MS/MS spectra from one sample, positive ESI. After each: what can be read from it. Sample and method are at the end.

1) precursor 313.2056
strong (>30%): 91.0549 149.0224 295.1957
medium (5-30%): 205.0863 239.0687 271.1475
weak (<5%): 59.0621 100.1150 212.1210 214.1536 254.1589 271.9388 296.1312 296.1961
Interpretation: Mass differences fit H2O to 295.1957. Fragments with one fitting formula: 91.0549 C7H7+. Commonly read as 91.0549 (benzyl or tropylium), though other structures fit. tR 2.3 min.

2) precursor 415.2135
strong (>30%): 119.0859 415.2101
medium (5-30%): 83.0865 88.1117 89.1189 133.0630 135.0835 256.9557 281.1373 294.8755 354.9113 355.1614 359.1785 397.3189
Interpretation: Tentative composition C24H31O6+. This ion alone may not settle the call. tR 3.0 min.

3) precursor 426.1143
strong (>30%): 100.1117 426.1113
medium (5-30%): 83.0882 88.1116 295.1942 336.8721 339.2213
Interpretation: Fragments with one fitting formula: 100.1117 C6H14N+, 88.1116 C5H14N+. tR 3.7 min.

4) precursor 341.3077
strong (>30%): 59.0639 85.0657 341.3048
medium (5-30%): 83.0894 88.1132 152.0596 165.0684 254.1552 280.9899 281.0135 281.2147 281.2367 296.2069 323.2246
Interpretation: Fragments with one fitting formula: 88.1132 C5H14N+, 85.0657 C5H9O+. tR 3.0 min.

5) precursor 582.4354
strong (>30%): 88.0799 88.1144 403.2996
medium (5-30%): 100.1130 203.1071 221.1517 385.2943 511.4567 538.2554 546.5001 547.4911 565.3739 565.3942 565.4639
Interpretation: Fragments with one fitting formula: 100.1130 C6H14N+. tR 3.8 min.

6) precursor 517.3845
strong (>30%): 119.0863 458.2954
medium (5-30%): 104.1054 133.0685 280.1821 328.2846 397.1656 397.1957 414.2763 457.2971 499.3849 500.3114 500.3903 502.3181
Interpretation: Tentative composition C30H54NaO5+. This ion alone may not settle the call. tR 1.9 min.

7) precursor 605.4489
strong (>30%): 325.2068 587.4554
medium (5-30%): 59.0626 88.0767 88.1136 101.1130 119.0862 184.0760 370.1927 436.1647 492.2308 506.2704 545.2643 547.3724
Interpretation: Fragments with one fitting formula: 119.0862 C9H11+, 88.0767 C4H10NO+. tR 1.9 min.

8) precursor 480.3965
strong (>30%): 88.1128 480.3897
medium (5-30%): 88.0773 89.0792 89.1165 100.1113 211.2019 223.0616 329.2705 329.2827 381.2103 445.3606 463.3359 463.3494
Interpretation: Tentative formulas, best first: C31H50N3O+ (41% of fragment height). Mass differences fit H2O + NH3 to 445.3606. Fragments with one fitting formula: 100.1113 C6H14N+, 88.1128 C5H14N+. tR 3.8 min.

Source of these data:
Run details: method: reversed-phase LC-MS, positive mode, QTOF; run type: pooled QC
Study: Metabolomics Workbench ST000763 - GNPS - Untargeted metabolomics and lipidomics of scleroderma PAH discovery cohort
